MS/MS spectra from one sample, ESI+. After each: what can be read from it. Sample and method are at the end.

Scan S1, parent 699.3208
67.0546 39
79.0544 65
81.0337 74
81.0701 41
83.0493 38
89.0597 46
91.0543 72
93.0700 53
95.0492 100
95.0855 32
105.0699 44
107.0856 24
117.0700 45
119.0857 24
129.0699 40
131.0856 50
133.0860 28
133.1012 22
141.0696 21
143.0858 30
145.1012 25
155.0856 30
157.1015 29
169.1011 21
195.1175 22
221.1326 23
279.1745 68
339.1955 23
Tentative composition C34H51O15+. This scan alone may not settle the call. (p = 0.76). It comes off at 324 s.
Assigned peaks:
  67.0546 C5H7+
  79.0544 C6H7+
  81.0337 C5H5O+
  81.0701 C6H9+
  83.0493 C5H7O+
  89.0597 C4H9O2+
  91.0543 C7H7+
  93.0700 C7H9+
  95.0492 C6H7O+
  95.0855 C7H11+
  105.0699 C8H9+
  107.0856 C8H11+
  117.0700 C9H9+
  119.0857 C9H11+
  129.0699 C10H9+
  131.0856 C10H11+
  141.0696 C11H9+
  143.0858 C11H11+
  145.1012 C11H13+
  155.0856 C12H11+
  157.1015 C12H13+
  169.1011 C13H13+
  195.1175 C15H15+
  221.1326 C17H17+
  279.1745 C20H23O+
  339.1955 C22H27O3+

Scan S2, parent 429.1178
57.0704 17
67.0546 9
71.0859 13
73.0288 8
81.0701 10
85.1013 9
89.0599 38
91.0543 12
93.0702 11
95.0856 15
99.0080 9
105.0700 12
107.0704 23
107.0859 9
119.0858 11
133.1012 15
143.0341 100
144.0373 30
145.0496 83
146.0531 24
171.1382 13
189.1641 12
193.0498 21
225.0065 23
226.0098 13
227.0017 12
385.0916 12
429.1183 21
Tentative composition C22H21O9+. This scan alone may not settle the call. (p = 0.78). It comes off at 327 s.
Assigned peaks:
  57.0704 C4H9+
  67.0546 C5H7+
  71.0859 C5H11+
  73.0288 C3H5O2+
  81.0701 C6H9+
  85.1013 C6H13+
  89.0599 C4H9O2+
  91.0543 C7H7+
  93.0702 C7H9+
  95.0856 C7H11+
  99.0080 C4H3O3+
  105.0700 C8H9+
  107.0704 C4H11O3+
  107.0859 C8H11+
  119.0858 C9H11+
  143.0341 C6H7O4+
  145.0496 C6H9O4+
  193.0498 C10H9O4+
  385.0916 C20H17O8+
  429.1183 C22H21O9+ (precursor)

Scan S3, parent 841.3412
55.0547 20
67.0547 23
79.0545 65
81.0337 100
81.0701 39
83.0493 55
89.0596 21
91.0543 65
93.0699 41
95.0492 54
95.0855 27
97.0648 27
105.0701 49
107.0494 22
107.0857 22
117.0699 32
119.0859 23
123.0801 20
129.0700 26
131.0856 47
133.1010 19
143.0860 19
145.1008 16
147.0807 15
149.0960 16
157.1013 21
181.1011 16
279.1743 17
Fragments with one fitting formula: 157.1013 C12H13+, 149.0960 C10H13O+, 145.1008 C11H13+, 143.0860 C11H11+, 131.0856 C10H11+, 129.0700 C10H9+, 119.0859 C9H11+, 117.0699 C9H9+, 107.0857 C8H11+, 107.0494 C7H7O+, 105.0701 C8H9+, 97.0648 C6H9O+, 95.0855 C7H11+, 95.0492 C6H7O+, 93.0699 C7H9+, 91.0543 C7H7+, 89.0596 C4H9O2+, 83.0493 C5H7O+, 81.0701 C6H9+, 81.0337 C5H5O+, 79.0545 C6H7+, 67.0547 C5H7+, 55.0547 C4H7+. Commonly read as 91.0543 (benzyl or tropylium), 89.0596 (polyethylene glycol unit), though other structures fit. It comes off at 327 s.

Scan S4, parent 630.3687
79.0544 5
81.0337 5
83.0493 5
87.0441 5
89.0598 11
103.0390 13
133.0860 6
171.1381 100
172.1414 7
Ranked ion formulas (unconfirmed): C28H56NO14+ (score 0.57, explains 95%). Top candidate: [M+NH4]+ of C28H52O14. Assuming C28H56NO14+: fragments: 171.1381 C10H19O2+, 103.0390 C4H7O3+, 89.0598 C4H9O2+, 87.0441 C4H7O2+, 83.0493 C5H7O+, 81.0337 C5H5O+, 79.0544 C6H7+. It comes off at 324 s.

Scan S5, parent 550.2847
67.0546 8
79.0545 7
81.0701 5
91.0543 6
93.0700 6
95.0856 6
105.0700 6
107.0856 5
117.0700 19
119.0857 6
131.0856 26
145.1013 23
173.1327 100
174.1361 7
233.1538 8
Likely formula C25H40O12 ([M+NH4]+, ion C25H44NO12+). (p = 0.79). It comes off at 327 s.
Assigned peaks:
  67.0546 C5H7+
  79.0545 C6H7+
  81.0701 C6H9+
  91.0543 C7H7+
  93.0700 C7H9+
  95.0856 C7H11+
  105.0700 C8H9+
  107.0856 C8H11+
  117.0700 C9H9+
  119.0857 C9H11+
  131.0856 C10H11+
  145.1013 C11H13+
  173.1327 C13H17+
  233.1538 C15H21O2+

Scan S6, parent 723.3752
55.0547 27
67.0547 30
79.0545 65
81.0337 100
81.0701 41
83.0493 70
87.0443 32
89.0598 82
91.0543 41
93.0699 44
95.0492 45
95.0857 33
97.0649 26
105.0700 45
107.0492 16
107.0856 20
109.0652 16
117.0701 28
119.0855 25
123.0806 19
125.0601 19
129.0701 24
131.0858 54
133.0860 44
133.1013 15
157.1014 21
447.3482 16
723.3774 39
Fragments with one fitting formula: 157.1014 C12H13+, 131.0858 C10H11+, 129.0701 C10H9+, 125.0601 C7H9O2+, 123.0806 C8H11O+, 119.0855 C9H11+, 117.0701 C9H9+, 109.0652 C7H9O+, 107.0856 C8H11+, 107.0492 C7H7O+, 105.0700 C8H9+, 97.0649 C6H9O+, 95.0857 C7H11+, 95.0492 C6H7O+, 93.0699 C7H9+, 91.0543 C7H7+, 89.0598 C4H9O2+, 87.0443 C4H7O2+, 83.0493 C5H7O+, 81.0701 C6H9+, 81.0337 C5H5O+, 79.0545 C6H7+, 67.0547 C5H7+, 55.0547 C4H7+. Commonly read as 91.0543 (benzyl or tropylium), 89.0598 (polyethylene glycol unit), though other structures fit. Ranked ion formulas (unconfirmed): C41H55O11+ (score 0.20, explains 100%); C29H59N2O18+ (score 0.08, explains 100%). It comes off at 326 s.

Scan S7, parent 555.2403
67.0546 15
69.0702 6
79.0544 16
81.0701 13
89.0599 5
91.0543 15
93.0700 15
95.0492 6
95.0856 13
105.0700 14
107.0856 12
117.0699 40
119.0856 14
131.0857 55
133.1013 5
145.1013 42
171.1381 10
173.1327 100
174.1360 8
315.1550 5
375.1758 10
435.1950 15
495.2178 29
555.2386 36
Likely formula C25H40O12 ([M+Na]+, ion C25H40NaO12+). Another ion of the same compound would help confirm this. (p = 0.73). It comes off at 327 s.
Assigned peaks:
  67.0546 C5H7+
  69.0702 C5H9+
  79.0544 C6H7+
  81.0701 C6H9+
  89.0599 C4H9O2+
  91.0543 C7H7+
  93.0700 C7H9+
  95.0492 C6H7O+
  95.0856 C7H11+
  105.0700 C8H9+
  107.0856 C8H11+
  117.0699 C9H9+
  119.0856 C9H11+
  131.0857 C10H11+
  145.1013 C11H13+
  171.1381 C10H19O2+
  173.1327 C13H17+
  555.2386 C25H40NaO12+ (precursor)

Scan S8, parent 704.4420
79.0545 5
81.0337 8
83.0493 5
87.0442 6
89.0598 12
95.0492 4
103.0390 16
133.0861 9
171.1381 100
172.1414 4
[M+NH4]+ of C32H62O15; best candidate, uncertain: CCCCCCCC(=O)OCCOCCOCCOCCOCCOCCOCCOCCOCCOCCOCCOCC(=O)O. Likely class: Carboxylic acids and derivatives. (p = 0.51). It comes off at 323 s.
Assigned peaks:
  79.0545 C6H7+
  81.0337 C5H5O+
  83.0493 C5H7O+
  87.0442 C4H7O2+
  89.0598 C4H9O2+
  95.0492 C6H7O+
  103.0390 C4H7O3+
  171.1381 C10H19O2+
Chance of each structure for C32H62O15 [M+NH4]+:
  CCCCCCCC(=O)OCCOCCOCCOCCOCCOCCOCCOCCOCCOCCOCCOCC(=O)O, p=51%
  CCCCCCCC(=O)OCCOC(=O)COCCOCCOCCOCCOCCOCCOCCOCCOCCOCCO (in silico), p=3%
  none of these, p=46%

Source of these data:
Organism: Homo sapiens
Mass spectrometer: Q Exactive
Sample metadata: material: feces; swab type: S1; method: C18 RP-UHPLC Q Exactive positive; extract: 90% methanol
Data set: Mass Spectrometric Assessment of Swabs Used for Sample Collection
Keywords: Swab, metabolomics, GNPS, feces
Repository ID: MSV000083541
